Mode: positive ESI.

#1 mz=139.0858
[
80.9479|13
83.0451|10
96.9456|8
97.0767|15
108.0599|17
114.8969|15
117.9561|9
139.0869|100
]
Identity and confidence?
Tentative composition C7H11N2O+. A better scan would help confirm this. RT 8.1 min.

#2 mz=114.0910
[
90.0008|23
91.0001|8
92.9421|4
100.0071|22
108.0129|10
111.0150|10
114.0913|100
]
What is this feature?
Tentative composition C6H12NO+. A better scan would help confirm this. RT 8.2 min.

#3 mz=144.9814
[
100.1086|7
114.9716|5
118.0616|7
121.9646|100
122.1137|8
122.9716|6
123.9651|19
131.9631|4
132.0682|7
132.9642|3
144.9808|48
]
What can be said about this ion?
Reads as inorganic or metal-containing ion. (p = 0.80). RT 8.2 min.

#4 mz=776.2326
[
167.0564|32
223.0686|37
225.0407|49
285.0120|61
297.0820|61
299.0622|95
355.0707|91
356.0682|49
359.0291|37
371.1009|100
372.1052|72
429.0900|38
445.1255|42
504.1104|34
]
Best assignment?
Reads as siloxane background ion. A better scan would help confirm this. (p = 0.93). RT 8.4 min.

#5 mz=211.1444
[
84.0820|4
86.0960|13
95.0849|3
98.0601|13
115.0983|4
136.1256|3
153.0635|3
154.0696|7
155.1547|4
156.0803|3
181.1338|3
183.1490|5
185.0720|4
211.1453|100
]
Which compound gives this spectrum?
Tentatively Cyclo(proline-leucine), CC(C)CC1NC(=O)C2CCCN2C1=O or a related isomer (C11H18N2O2, [M+H]+). (p = 0.58). RT 8.4 min.
Assigned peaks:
  84.0820 C5H10N+
  86.0960 C5H12N+
  95.0849 C7H11+
  98.0601 C5H8NO+
  155.1547 C9H19N2+ (loss of C2O2)
  181.1338 C10H17N2O+ (loss of CH2O)
  183.1490 C10H19N2O+ (loss of CO)
  211.1453 C11H19N2O2+ (precursor)
Ranked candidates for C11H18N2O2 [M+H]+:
  0.58 Cyclo(proline-leucine), CC(C)CC1NC(=O)C2CCCN2C1=O
  0.42 other

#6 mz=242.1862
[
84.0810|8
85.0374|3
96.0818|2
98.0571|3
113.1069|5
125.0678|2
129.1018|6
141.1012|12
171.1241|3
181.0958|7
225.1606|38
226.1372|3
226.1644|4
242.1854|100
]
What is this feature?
Tentative composition C12H24N3O2+. (p = 0.59). RT 8.4 min.
Assigned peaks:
  84.0810 C5H10N+
  96.0818 C6H10N+
  113.1069 C6H13N2+
  129.1018 C6H13N2O+
  141.1012 C7H13N2O+
  225.1606 C12H21N2O2+ (loss of NH3)
  242.1854 C12H24N3O2+ (precursor)

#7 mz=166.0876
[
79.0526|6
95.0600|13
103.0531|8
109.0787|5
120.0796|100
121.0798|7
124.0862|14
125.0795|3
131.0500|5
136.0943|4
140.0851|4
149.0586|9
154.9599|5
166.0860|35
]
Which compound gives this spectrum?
Likely formula C9H11NO2 ([M+H]+, ion C9H12NO2+). A better scan would help confirm this. (p = 0.85). RT 8.5 min.
Assigned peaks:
  79.0526 C6H7+ (loss of C3H5NO2)
  103.0531 C8H7+ (loss of CH5NO2)
  120.0796 C8H10N+ (loss of CH2O2)
  131.0500 C9H7O+ (loss of H2O + NH3)
  149.0586 C9H9O2+ (loss of NH3)
  166.0860 C9H12NO2+ (precursor)

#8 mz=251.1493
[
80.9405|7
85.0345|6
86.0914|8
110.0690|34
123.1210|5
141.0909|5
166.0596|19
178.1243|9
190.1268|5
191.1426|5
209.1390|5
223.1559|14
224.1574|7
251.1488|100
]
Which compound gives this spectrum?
Tentative composition C12H19N4O2+. A better scan would help confirm this. RT 8.5 min.

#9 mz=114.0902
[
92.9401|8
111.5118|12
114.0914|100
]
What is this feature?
Ion formula C6H12NO+; adduct and structure open. A better scan would help confirm this. RT 8.5 min.

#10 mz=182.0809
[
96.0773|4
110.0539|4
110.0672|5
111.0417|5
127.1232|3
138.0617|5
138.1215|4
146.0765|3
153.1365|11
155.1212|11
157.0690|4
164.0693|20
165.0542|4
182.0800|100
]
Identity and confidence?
Tentative composition C9H12NO3+. RT 8.5 min.

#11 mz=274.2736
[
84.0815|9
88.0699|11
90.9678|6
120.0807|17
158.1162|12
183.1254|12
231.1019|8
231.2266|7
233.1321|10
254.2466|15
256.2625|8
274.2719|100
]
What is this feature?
Tentative composition C16H36NO2+. RT 8.7 min.

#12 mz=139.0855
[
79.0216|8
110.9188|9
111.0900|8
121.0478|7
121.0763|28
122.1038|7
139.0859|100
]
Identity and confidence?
Likely formula C7H10N2O ([M+H]+, ion C7H11N2O+). A better scan would help confirm this. (p = 0.83). RT 8.7 min.
Assigned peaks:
  111.0900 C6H11N2+ (loss of CO)
  121.0763 C7H9N2+ (loss of H2O)
  139.0859 C7H11N2O+ (precursor)
Ranked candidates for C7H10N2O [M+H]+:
  0.13 (5-cyclopropyl-1H-imidazol-2-yl)methanol, OCc1ncc(C2CC2)[nH]1
  0.05 (2-cyclopropyl-1H-imidazol-5-yl)methanol, OCc1cnc(C2CC2)[nH]1
  0.04 1-(3,4-dihydropyrazol-2-yl)but-2-en-1-one, CC=CC(=O)N1CCC=N1
  0.78 other

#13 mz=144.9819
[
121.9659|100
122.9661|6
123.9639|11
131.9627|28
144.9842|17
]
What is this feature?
Reads as inorganic or metal-containing ion. (p = 0.80). RT 8.8 min.

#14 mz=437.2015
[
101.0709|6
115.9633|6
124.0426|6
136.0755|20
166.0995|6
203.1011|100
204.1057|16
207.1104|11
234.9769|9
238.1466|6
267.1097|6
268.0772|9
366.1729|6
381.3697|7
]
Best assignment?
Likely formula C20H28N4O7 ([M+H]+, ion C20H29N4O7+). (p = 0.88). RT 8.9 min.
Assigned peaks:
  101.0709 C4H9N2O+
  136.0755 C8H10NO+
  203.1011 C8H15N2O4+
  207.1104 C11H15N2O2+
  267.1097 C11H15N4O4+
Ranked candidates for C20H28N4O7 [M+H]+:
  0.21 CC(N)C(=O)NC(Cc1ccc(O)cc1)C(=O)N1CCCC1C(=O)NC(CO)C(=O)O (in silico)
  0.79 other

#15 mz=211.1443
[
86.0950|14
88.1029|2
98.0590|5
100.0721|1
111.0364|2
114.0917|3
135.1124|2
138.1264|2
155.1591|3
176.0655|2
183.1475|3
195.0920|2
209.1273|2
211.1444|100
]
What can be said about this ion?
Likely formula C11H18N2O2 ([M+H]+, ion C11H19N2O2+). (p = 0.78). RT 8.9 min.
Assigned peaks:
  86.0950 C5H12N+
  98.0590 C5H8NO+
  114.0917 C6H12NO+ (loss of C5H7NO)
  135.1124 C5H15N2O2+ (loss of C6H4)
  138.1264 C9H16N+ (loss of C2H3NO2)
  183.1475 C10H19N2O+ (loss of CO)
  211.1444 C11H19N2O2+ (precursor)
Ranked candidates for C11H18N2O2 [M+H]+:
  0.10 Cyclo(proline-leucine), CC(C)CC1NC(=O)C2CCCN2C1=O
  0.07 CCCCC1NC(=O)C2CCCN2C1=O
  0.83 other

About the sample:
Species: Klebsiella pneumoniae
Acquired on: maXis 4G
Sample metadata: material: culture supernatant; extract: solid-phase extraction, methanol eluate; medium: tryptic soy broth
Study: AMG Bloom Attack
Repository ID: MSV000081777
